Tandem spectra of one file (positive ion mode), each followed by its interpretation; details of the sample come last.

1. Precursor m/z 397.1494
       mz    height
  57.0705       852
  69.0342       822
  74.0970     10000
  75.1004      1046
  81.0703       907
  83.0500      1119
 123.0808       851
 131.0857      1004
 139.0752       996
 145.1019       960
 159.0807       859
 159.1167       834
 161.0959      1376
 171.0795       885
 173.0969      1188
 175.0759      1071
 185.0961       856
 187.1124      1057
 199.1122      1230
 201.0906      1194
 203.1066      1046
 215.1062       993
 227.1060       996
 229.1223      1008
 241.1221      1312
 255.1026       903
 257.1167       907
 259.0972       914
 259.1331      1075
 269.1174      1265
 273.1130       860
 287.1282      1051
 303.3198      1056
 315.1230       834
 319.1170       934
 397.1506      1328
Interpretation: Tentative composition C19H25O9+. Estimated probability 0.60. RT 4.7 min.
Peak formulas, by exact mass: 397.1506 C19H25O9+ precursor | 315.1230 C18H19O5+ (CH6O4 lost) | 287.1282 C17H19O4+ | 273.1130 C16H17O4+ | 269.1174 C17H17O3+ | 259.1331 C16H19O3+ | 259.0972 C15H15O4+ | 255.1026 C16H15O3+ | 241.1221 C16H17O2+ | 229.1223 C15H17O2+ | 203.1066 C13H15O2+ | 199.1122 C14H15O+ | 187.1124 C13H15O+ | 185.0961 C13H13O+ | 175.0759 C11H11O2+ | 173.0969 C12H13O+ | 161.0959 C11H13O+ | 159.1167 C12H15+ | 159.0807 C11H11O+ | 145.1019 C11H13+ | 139.0752 C8H11O2+ | 131.0857 C10H11+ | 123.0808 C8H11O+ | 83.0500 C5H7O+ | 81.0703 C6H9+ | 69.0342 C4H5O+ | 57.0705 C4H9+
Ranked candidates for C19H24O9 [M+H]+: 0.10 CC1=CC2OC3C(OC(=O)CCC(=O)O)CC(C)(C34CO4)C2(CO)C(O)C1=O | 0.05 CC1=CC(=O)OC1C1(C)CC2OC(=O)C(O)C3(O)C(C)C(O)C4(O)OCC23C14 | 0.85 other

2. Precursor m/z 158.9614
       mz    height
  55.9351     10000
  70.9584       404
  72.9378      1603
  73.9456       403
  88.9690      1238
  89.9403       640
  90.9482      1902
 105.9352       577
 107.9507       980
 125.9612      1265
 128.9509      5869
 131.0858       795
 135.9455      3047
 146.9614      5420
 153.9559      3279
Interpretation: Likely inorganic or metal-containing ion. Estimated probability 0.80. RT 4.8 min.

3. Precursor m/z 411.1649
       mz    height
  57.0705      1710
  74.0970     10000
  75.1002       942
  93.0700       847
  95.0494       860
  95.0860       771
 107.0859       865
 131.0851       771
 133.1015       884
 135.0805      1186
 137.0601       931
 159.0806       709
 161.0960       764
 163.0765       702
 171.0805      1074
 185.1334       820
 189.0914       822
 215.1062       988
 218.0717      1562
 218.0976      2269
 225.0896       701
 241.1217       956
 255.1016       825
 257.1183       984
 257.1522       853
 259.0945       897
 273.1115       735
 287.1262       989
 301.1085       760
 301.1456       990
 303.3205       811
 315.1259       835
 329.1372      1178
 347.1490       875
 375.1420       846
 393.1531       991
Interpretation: Ion formula C20H27O9+; adduct and structure open. A better scan would help confirm this. Some main peaks are unassigned, so the spectrum may be mixed. RT 4.8 min.

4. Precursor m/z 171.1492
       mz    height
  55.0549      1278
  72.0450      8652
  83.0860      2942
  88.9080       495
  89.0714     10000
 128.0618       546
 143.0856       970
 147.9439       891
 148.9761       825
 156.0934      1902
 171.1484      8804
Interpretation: [M+H]+ of C9H18N2O; best candidate, uncertain: 3-Cyclohexyl-1,1-dimethylurea, CN(C)C(=O)NC1CCCCC1. Estimated probability 0.55. RT 4.9 min.
Peak formulas, by exact mass: 171.1484 C9H19N2O+ precursor | 89.0714 C3H9N2O+ (C6H10 lost) | 83.0860 C6H11+ (C3H8N2O lost) | 72.0450 C3H6NO+ (C6H13N lost) | 55.0549 C4H7+
Ranked candidates for C9H18N2O [M+H]+: 0.55 3-Cyclohexyl-1,1-dimethylurea, CN(C)C(=O)NC1CCCCC1 | 0.45 other

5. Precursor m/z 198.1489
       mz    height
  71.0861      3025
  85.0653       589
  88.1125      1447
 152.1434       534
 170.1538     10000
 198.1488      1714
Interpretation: Tentatively 6-oxo-6-(pentylamino)hexanoic acid, CCCCCNC(=O)CCCCC(=O)O or a related isomer (C11H21NO3, [M+H-H2O]+). Estimated probability 0.51. RT 4.9 min.
Peak formulas, by exact mass: 198.1488 C11H20NO2+ precursor | 170.1538 C10H20NO+ (CO lost) | 152.1434 C10H18N+ (CH2O2 lost) | 88.1125 C5H14N+ | 85.0653 C5H9O+ | 71.0861 C5H11+
Ranked candidates for C11H21NO3 [M+H-H2O]+: 0.35 6-oxo-6-(pentylamino)hexanoic acid, CCCCCNC(=O)CCCCC(=O)O | 0.16 6-(2-methylbutylamino)-6-oxohexanoic acid, CCC(C)CNC(=O)CCCCC(=O)O | 0.05 6-(3-methylbutylamino)-6-oxohexanoic acid, CC(C)CCNC(=O)CCCCC(=O)O | 0.44 other

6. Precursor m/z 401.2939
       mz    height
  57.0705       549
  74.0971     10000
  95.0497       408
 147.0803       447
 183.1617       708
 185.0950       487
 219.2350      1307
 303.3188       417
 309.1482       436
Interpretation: Low-mass fragments fit 74.0971 C4H12N+, 57.0705 C4H9+. No confident formula. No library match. RT 5.0 min.

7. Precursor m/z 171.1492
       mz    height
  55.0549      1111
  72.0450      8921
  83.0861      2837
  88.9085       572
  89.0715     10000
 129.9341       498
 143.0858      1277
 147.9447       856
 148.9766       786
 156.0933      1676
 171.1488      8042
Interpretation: [M+H]+ of C9H18N2O; best candidate, uncertain: 3-Cyclohexyl-1,1-dimethylurea, CN(C)C(=O)NC1CCCCC1. Estimated probability 0.54. RT 5.1 min.
Peak formulas, by exact mass: 171.1488 C9H19N2O+ precursor | 89.0715 C3H9N2O+ (C6H10 lost) | 83.0861 C6H11+ (C3H8N2O lost) | 72.0450 C3H6NO+ (C6H13N lost) | 55.0549 C4H7+
Ranked candidates for C9H18N2O [M+H]+: 0.54 3-Cyclohexyl-1,1-dimethylurea, CN(C)C(=O)NC1CCCCC1 | 0.46 other

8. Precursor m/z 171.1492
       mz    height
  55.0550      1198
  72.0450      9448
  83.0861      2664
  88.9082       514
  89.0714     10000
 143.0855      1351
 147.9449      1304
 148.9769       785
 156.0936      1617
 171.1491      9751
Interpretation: [M+H]+ of C9H18N2O; best candidate, uncertain: 3-Cyclohexyl-1,1-dimethylurea, CN(C)C(=O)NC1CCCCC1. Estimated probability 0.55. RT 5.2 min.
Peak formulas, by exact mass: 171.1491 C9H19N2O+ precursor | 89.0714 C3H9N2O+ (C6H10 lost) | 83.0861 C6H11+ (C3H8N2O lost) | 72.0450 C3H6NO+ (C6H13N lost) | 55.0550 C4H7+
Ranked candidates for C9H18N2O [M+H]+: 0.55 3-Cyclohexyl-1,1-dimethylurea, CN(C)C(=O)NC1CCCCC1 | 0.45 other

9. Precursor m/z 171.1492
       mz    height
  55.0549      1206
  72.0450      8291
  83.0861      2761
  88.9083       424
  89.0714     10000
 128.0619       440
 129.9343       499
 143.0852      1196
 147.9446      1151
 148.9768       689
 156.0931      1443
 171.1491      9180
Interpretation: [M+H]+ of C9H18N2O; best candidate, uncertain: 3-Cyclohexyl-1,1-dimethylurea, CN(C)C(=O)NC1CCCCC1. Estimated probability 0.55. RT 5.3 min.
Peak formulas, by exact mass: 171.1491 C9H19N2O+ precursor | 89.0714 C3H9N2O+ (C6H10 lost) | 83.0861 C6H11+ (C3H8N2O lost) | 72.0450 C3H6NO+ (C6H13N lost) | 55.0549 C4H7+
Ranked candidates for C9H18N2O [M+H]+: 0.55 3-Cyclohexyl-1,1-dimethylurea, CN(C)C(=O)NC1CCCCC1 | 0.45 other

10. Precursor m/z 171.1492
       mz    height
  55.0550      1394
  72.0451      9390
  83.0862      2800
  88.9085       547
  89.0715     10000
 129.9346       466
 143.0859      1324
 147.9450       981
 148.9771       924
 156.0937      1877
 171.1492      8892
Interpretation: [M+H]+ of C9H18N2O; best candidate, uncertain: 3-Cyclohexyl-1,1-dimethylurea, CN(C)C(=O)NC1CCCCC1. Estimated probability 0.54. RT 5.5 min.
Peak formulas, by exact mass: 171.1492 C9H19N2O+ precursor | 89.0715 C3H9N2O+ (C6H10 lost) | 83.0862 C6H11+ (C3H8N2O lost) | 72.0451 C3H6NO+ (C6H13N lost) | 55.0550 C4H7+
Ranked candidates for C9H18N2O [M+H]+: 0.54 3-Cyclohexyl-1,1-dimethylurea, CN(C)C(=O)NC1CCCCC1 | 0.46 other

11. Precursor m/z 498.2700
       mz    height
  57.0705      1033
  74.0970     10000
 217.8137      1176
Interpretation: Tentative composition C25H40NO9+. This ion alone may not settle the call. Estimated probability 0.70. RT 5.5 min.
Peak formulas, by exact mass: 74.0970 C4H12N+ | 57.0705 C4H9+

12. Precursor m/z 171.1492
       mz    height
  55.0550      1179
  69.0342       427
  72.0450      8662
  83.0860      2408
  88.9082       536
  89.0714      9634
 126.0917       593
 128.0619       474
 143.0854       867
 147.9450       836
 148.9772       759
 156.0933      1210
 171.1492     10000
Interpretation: [M+H]+ of C9H18N2O; best candidate, uncertain: 3-Cyclohexyl-1,1-dimethylurea, CN(C)C(=O)NC1CCCCC1. Estimated probability 0.54. RT 5.6 min.
Peak formulas, by exact mass: 171.1492 C9H19N2O+ precursor | 126.0917 C7H12NO+ (C2H7N lost) | 89.0714 C3H9N2O+ (C6H10 lost) | 83.0860 C6H11+ (C3H8N2O lost) | 72.0450 C3H6NO+ (C6H13N lost) | 69.0342 C4H5O+ | 55.0550 C4H7+
Ranked candidates for C9H18N2O [M+H]+: 0.54 3-Cyclohexyl-1,1-dimethylurea, CN(C)C(=O)NC1CCCCC1 | 0.46 other

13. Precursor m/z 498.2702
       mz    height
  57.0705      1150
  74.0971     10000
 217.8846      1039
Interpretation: Tentative composition C25H40NO9+. This ion alone may not settle the call. Estimated probability 0.69. RT 5.7 min.
Peak formulas, by exact mass: 74.0971 C4H12N+ | 57.0705 C4H9+

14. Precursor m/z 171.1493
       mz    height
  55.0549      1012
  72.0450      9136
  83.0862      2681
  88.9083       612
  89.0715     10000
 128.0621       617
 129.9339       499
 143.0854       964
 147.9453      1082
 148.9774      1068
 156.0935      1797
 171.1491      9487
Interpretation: [M+H]+ of C9H18N2O; best candidate, uncertain: 3-Cyclohexyl-1,1-dimethylurea, CN(C)C(=O)NC1CCCCC1. Estimated probability 0.54. RT 5.7 min.
Peak formulas, by exact mass: 171.1491 C9H19N2O+ precursor | 89.0715 C3H9N2O+ (C6H10 lost) | 83.0862 C6H11+ (C3H8N2O lost) | 72.0450 C3H6NO+ (C6H13N lost) | 55.0549 C4H7+
Ranked candidates for C9H18N2O [M+H]+: 0.54 3-Cyclohexyl-1,1-dimethylurea, CN(C)C(=O)NC1CCCCC1 | 0.46 other

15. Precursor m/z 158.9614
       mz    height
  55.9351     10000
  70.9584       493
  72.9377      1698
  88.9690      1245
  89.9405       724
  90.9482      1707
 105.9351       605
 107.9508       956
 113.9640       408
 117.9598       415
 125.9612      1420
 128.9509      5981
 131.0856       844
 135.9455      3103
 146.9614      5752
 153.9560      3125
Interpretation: Likely inorganic or metal-containing ion. Estimated probability 0.80. RT 5.8 min.

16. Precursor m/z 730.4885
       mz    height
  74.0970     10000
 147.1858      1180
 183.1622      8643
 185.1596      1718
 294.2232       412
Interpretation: Low-mass fragments fit 74.0970 C4H12N+. Tentative formulas, best first: C42H68NO9+ 0.49. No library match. RT 5.8 min.

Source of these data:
Source given for the study: environmental samples
Mass spectrometer: Q Exactive
Preparation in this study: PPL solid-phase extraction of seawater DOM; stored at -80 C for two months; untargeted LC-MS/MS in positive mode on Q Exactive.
This injection: method: LC-MS/MS positive mode, Q Exactive; setting: CTD cast seawater; material: seawater dissolved organic matter (PPL extract)
Dataset: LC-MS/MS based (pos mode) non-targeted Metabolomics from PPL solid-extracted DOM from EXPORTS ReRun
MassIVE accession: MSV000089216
